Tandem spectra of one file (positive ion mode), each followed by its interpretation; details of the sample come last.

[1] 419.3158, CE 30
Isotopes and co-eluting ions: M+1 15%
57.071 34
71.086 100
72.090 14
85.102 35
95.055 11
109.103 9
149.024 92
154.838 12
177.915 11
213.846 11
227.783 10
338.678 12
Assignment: Likely formula C26H42O4 ([M+H]+, ion C26H43O4+). Confidence 0.95. Elutes at 44.3 min.
Chance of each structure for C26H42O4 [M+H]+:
0.30 Diisononyl phthalate, CC(C)CCCCCCOC(=O)c1ccccc1C(=O)OCCCCCCC(C)C
0.05 Bis(3,5,5-trimethylhexyl) phthalate, CC(CCOC(=O)c1ccccc1C(=O)OCCC(C)CC(C)(C)C)CC(C)(C)C
0.03 bis(2,4-dimethylheptyl) benzene-1,2-dicarboxylate, CCCC(C)CC(C)COC(=O)c1ccccc1C(=O)OCC(C)CC(C)CCC
0.62 something else
Assigned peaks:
57.071 = C4H9+
71.086 = C5H11+
85.102 = C6H13+
149.024 = C8H5O3+

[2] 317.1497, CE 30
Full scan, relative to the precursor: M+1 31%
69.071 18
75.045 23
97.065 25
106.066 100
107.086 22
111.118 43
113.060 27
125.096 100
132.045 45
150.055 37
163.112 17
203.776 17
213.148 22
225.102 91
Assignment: Unknown. Elutes at 44.5 min.

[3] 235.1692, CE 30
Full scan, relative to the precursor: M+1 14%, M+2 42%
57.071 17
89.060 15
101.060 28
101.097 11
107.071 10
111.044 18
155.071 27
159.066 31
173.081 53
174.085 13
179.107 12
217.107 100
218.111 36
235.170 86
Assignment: Tentative composition C15H23O2+. This spectrum alone may not be enough to confirm it. Much of the strong signal is not assigned to this ion. Elutes at 44.5 min.

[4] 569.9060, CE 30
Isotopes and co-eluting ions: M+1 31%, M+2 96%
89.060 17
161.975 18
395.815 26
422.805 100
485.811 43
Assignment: Reads as inorganic or metal-containing ion. Confidence 0.80. Elutes at 44.6 min.

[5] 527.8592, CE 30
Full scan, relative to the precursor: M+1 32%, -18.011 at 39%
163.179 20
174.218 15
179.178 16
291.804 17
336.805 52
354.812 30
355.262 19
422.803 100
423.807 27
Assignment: Reads as inorganic or metal-containing ion. Confidence 0.80. Elutes at 44.6 min.

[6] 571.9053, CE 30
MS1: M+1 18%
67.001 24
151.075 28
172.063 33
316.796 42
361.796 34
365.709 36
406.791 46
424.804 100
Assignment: Reads as inorganic or metal-containing ion. Confidence 0.65. Elutes at 44.7 min.

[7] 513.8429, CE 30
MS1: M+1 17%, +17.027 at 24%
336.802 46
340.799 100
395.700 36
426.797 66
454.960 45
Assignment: Reads as inorganic or metal-containing ion. Confidence 0.65. Elutes at 44.7 min.

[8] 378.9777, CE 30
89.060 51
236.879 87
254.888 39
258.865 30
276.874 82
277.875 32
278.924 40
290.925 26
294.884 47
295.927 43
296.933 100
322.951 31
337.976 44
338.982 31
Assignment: Reads as inorganic or metal-containing ion. Confidence 0.80. The spectrum may be mixed. Elutes at 44.7 min.

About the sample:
Source given for the study: Reticulitermes speratus
Mass spectrometer: Q Exactive
Run details: tissue: Queen food; organism: Reticulitermes speratus; isolate: QF_MT552
